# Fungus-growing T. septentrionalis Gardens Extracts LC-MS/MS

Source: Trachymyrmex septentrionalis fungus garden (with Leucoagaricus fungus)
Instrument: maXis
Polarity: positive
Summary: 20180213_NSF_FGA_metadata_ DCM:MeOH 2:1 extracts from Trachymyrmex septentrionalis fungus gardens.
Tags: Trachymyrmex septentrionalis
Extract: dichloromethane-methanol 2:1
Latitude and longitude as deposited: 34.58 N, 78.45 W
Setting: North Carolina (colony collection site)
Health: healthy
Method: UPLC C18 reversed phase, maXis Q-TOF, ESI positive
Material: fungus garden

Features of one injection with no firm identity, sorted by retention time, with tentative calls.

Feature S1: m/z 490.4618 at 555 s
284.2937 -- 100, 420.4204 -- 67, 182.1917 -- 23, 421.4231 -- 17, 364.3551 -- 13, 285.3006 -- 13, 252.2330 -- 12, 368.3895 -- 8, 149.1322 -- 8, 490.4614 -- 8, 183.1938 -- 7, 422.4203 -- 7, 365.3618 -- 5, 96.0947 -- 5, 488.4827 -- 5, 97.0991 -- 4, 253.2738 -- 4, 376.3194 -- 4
Tentative formulas, best first: C32H60NO2+, score 0.79. If C32H60NO2+: peaks explained: 420.4204 C28H54NO+, 376.3194 C24H42NO2+, 368.3895 C24H50NO+, 364.3551 C24H46NO+, 284.2937 C18H38NO+, 252.2330 C16H30NO+, 182.1917 C12H24N+, 149.1322 C11H17+.

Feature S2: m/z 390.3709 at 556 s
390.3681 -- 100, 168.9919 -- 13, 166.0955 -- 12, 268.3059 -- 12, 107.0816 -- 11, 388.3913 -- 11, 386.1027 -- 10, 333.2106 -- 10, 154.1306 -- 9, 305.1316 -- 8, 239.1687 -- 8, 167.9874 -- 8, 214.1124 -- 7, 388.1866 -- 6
Tentative composition C24H49NNaO+. Another ion of the same compound would help confirm this.

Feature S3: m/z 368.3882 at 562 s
368.3877 -- 100 "C24H50NO+ precursor", 284.2929 -- 38 "C18H38NO+", 312.3273 -- 20 "C20H42NO+", 366.3727 -- 16, 285.2981 -- 12, 130.1590 -- 10 "C8H20N+", 256.2615 -- 5, 313.3208 -- 5, 314.3355 -- 3, 103.0935 -- 3, 165.9746 -- 3, 238.2490 -- 2, 166.9880 -- 2
Likely formula C24H49NO ([M+H]+, ion C24H50NO+). This scan alone may not settle the call. (p = 0.72).
Ranked candidates for C24H49NO [M+H]+: N-hexyloctadecanamide, CCCCCCCCCCCCCCCCCC(=O)NCCCCCC 0.25; N-(3,3-dimethylbutyl)octadecanamide, CCCCCCCCCCCCCCCCCC(=O)NCCC(C)(C)C 0.03; something else 0.72

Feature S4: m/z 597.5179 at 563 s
115.0870 -- 100 "C5H11N2O+", 116.0749 -- 25, 369.3130 -- 18 "C21H41N2O3+", 352.2956 -- 13, 351.3063 -- 11, 343.2961 -- 10 "C19H39N2O3+", 333.2858 -- 9, 324.2470 -- 9, 159.0768 -- 8 "C6H11N2O3+", 597.5203 -- 8 "C35H69N2O5+ precursor", 121.1018 -- 6 "C9H13+", 135.1152 -- 5, 237.2238 -- 5, 341.2815 -- 5 "C19H37N2O3+", 98.0611 -- 5 "C5H8NO+", 385.3046 -- 5 "C21H41N2O4+", 220.2190 -- 4, 376.3260 -- 4, 173.0947 -- 4
[M+H]+ of C35H68N2O5; a weak lead is NAOrn 14:0/16:0, CCCCCCCCCCCCCC(=O)OC(CCCCCCCC)CCCCCCC(=O)NC(CCCN)C(=O)O or something close to it. Class: Carboxylic acids and derivatives. (p = 0.65).
Ranked candidates for C35H68N2O5 [M+H]+: CCCCCCCCCCCCCCCC(=O)OC(CCCCCC)CCCCCCC(=O)NC(CCCN)C(=O)O 0.08; 5-amino-2-(9-decanoyloxyicosanoylamino)pentanoic acid, CCCCCCCCCCCC(CCCCCCCC(=O)NC(CCCN)C(=O)O)OC(=O)CCCCCCCCC 0.07; NAOrn 14:0/16:0, CCCCCCCCCCCCCC(=O)OC(CCCCCCCC)CCCCCCC(=O)NC(CCCN)C(=O)O 0.05; 5-amino-2-(9-undecanoyloxynonadecanoylamino)pentanoic acid, CCCCCCCCCCC(=O)OC(CCCCCCCCCC)CCCCCCCC(=O)NC(CCCN)C(=O)O 0.04; CCCCCCCCCCCCC(=O)OC(CCCCCCCC)CCCCCCCC(=O)NC(CCCN)C(=O)O 0.03; something else 0.73

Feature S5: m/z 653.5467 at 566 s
115.0880 -- 100 "C5H11N2O+", 653.5496 -- 45 "C38H73N2O6+ precursor", 357.2759 -- 35 "C19H37N2O4+", 375.2878 -- 25 "C19H39N2O5+", 116.0730 -- 23, 321.2578 -- 16 "C24H33+", 173.0971 -- 16 "C12H13O+", 141.0668 -- 15 "C6H9N2O2+", 133.1007 -- 15 "C10H13+", 368.2839 -- 14, 650.4836 -- 14, 340.2542 -- 14, 358.2755 -- 12 "C23H36NO2+", 339.2698 -- 12 "C24H35O+", 385.3083 -- 11 "C21H41N2O4+", 129.1013 -- 10 "C6H13N2O+", 372.2753 -- 10 "C20H38NO5+", 349.2907 -- 9 "C26H37+", 371.2952 -- 7, 399.3334 -- 7, 350.2645 -- 7, 354.2614 -- 7 "C20H36NO4+", 367.2942 -- 7 "C21H39N2O3+", 97.0786 -- 6, 322.2372 -- 6 "C19H32NO3+", 325.2845 -- 6 "C19H37N2O2+", 311.2751 -- 6 "C23H35+", 159.0808 -- 6 "C11H11O+"
Tentative composition C38H73N2O6+. (p = 0.58)

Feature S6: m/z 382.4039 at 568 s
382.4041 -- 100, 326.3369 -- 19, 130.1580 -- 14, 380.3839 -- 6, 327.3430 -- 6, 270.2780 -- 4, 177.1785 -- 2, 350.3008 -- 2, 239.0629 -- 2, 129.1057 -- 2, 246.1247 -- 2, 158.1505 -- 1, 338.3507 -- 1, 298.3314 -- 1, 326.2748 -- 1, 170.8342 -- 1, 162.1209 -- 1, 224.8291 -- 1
Tentative composition C25H52NO+. This scan alone may not settle the call.

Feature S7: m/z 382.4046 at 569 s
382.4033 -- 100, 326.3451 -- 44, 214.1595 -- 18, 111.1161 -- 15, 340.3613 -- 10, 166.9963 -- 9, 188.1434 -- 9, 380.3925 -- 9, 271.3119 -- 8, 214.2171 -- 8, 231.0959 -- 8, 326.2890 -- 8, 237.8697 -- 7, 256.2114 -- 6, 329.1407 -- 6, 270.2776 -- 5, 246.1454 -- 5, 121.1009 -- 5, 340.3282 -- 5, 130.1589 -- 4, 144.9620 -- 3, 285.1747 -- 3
Tentative composition C25H52NO+.

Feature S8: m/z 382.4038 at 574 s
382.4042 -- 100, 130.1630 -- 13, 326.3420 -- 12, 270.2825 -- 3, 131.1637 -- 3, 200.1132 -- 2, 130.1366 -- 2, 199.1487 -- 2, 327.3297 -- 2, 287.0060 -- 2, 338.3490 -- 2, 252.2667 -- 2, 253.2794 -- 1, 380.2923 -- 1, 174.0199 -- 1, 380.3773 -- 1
Tentative composition C25H52NO+. This scan alone may not settle the call.

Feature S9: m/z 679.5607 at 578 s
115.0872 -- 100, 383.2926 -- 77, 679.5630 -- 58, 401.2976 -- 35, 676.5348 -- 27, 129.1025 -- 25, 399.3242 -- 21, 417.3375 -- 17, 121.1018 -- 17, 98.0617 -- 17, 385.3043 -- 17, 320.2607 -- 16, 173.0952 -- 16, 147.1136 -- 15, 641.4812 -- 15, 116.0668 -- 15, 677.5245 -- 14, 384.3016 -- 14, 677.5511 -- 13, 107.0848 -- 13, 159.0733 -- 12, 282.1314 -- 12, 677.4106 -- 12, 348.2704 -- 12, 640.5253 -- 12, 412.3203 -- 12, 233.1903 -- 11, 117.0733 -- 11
By mass alone: 121.1018 C9H13+, 115.0872 C5H11N2O+.

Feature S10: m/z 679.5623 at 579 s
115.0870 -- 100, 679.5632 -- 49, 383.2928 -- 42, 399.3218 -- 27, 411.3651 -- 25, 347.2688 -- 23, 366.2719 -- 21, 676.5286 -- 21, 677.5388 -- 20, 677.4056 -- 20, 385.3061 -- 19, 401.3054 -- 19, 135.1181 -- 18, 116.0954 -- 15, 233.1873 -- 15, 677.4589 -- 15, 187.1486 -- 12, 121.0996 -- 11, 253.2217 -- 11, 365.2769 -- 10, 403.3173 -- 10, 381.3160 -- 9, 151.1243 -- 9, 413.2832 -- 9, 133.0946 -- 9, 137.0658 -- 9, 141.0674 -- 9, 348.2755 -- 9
By mass alone: 151.1243 C9H15N2+, 135.1181 C10H15+, 115.0870 C5H11N2O+.

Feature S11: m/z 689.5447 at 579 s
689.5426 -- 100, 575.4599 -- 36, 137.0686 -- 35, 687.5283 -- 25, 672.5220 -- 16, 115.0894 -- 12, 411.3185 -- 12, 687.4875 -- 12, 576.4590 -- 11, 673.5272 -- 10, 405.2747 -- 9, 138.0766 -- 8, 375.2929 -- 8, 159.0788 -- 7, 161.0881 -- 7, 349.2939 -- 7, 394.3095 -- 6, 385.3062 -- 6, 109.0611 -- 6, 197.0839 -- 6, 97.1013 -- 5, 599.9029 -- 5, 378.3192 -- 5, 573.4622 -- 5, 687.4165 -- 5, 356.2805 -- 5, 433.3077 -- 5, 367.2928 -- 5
Mass differences fit NH3 to 672.5220. By mass alone: 97.1013 C7H13+.

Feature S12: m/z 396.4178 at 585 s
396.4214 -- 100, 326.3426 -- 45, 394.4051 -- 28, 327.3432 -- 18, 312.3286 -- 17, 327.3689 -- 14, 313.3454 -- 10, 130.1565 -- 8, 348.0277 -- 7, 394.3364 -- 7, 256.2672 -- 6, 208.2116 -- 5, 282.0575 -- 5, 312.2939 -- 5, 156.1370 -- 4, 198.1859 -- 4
[M+H]+ of C26H53NO; probably amylamine-C21:0, CCCCCCCCCCCCCCCCCCCCC(=O)NCCCCC or a near isomer.

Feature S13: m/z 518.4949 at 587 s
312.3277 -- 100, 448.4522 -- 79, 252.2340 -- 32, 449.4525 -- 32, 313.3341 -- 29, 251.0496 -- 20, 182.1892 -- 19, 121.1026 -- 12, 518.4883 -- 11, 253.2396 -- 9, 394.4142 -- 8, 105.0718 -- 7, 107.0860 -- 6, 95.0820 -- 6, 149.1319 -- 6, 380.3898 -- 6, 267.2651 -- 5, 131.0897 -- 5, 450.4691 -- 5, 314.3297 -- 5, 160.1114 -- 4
By mass alone: 121.1026 C9H13+, 107.0860 C8H11+. Tentative formulas, best first: C34H64NO2+, score 0.50.

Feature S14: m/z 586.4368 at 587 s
474.3136 -- 100 "C28H45NO3P+", 530.3752 -- 29 "C32H53NO3P+", 418.2519 -- 20 "C24H37NO3P+", 475.3162 -- 20, 531.3875 -- 17 "C32H54NO3P+•", 362.1857 -- 14 "C20H29NO3P+", 419.2527 -- 13, 586.4391 -- 7 "C36H61NO3P+ precursor", 420.2638 -- 6 "C24H39NO3P+", 324.1985 -- 5, 250.0601 -- 5, 364.3576 -- 4, 282.1819 -- 4, 474.2386 -- 4, 558.0135 -- 4
Likely formula C36H60NO3P ([M+H]+, ion C36H61NO3P+). Class: Benzene and substituted derivatives. (p = 0.80).
Ranked candidates for C36H60NO3P [M+H]+: CCCCN(CCCC)P(=O)(Oc1ccc(C(C)(C)C)cc1C(C)(C)C)Oc1ccc(C(C)(C)C)cc1C(C)(C)C (in silico) 0.11; CC(C)(C)c1cc(C(C)(C)C)c(OP(N)(=O)Oc2c(C(C)(C)C)cc(C(C)(C)C)cc2C(C)(C)C)c(C(C)(C)C)c1 (in silico) 0.03; something else 0.86

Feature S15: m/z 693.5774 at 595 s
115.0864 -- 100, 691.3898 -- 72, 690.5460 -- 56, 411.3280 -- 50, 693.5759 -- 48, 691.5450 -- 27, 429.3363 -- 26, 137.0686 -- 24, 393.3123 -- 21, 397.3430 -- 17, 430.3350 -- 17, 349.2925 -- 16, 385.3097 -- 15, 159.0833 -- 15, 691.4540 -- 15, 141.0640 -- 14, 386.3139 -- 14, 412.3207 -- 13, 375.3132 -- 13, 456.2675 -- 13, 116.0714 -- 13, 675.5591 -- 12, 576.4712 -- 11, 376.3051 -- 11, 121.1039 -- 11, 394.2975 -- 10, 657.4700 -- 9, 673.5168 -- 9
By mass alone: 116.0714 C5H10NO2+, 115.0864 C5H11N2O+.

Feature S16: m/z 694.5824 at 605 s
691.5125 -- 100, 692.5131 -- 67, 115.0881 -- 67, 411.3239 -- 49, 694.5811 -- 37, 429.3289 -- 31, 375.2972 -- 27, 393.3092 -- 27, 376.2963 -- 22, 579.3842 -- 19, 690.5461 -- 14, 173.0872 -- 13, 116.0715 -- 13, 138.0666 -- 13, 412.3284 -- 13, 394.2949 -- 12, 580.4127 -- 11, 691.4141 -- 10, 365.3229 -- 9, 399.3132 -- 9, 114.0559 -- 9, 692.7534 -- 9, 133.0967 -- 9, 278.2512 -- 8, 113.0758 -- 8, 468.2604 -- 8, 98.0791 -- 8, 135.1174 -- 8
By mass alone: 135.1174 C10H15+, 133.0967 C5H13N2O2+, 116.0715 C5H10NO2+, 114.0559 C5H8NO2+.

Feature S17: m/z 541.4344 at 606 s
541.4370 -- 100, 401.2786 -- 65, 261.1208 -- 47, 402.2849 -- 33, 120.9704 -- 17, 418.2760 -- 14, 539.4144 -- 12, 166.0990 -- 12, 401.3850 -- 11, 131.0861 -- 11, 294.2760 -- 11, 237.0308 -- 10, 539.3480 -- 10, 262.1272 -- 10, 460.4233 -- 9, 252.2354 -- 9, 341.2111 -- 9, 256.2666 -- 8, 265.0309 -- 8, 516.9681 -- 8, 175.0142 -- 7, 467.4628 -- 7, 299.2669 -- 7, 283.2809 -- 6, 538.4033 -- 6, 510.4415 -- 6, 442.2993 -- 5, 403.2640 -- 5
Tentative composition C30H63NaO4P+. Another ion of the same compound would help confirm this.

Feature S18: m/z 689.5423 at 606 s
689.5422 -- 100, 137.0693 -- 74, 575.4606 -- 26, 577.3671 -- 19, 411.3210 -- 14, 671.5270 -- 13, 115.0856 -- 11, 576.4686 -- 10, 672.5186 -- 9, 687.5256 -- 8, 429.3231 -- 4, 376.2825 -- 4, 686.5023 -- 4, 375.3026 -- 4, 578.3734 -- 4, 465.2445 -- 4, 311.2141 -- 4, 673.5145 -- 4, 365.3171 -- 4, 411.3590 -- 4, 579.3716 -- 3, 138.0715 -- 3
Mass differences fit NH3 to 672.5186. By mass alone: 115.0856 C5H11N2O+. Tentative formulas, best first: C36H73N4O8+, score 0.31.

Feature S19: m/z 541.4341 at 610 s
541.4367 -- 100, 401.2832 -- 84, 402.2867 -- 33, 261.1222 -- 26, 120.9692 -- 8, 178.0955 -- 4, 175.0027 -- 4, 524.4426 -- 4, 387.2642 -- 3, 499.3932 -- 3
Tentative composition C30H63NaO4P+. Another ion of the same compound would help confirm this.
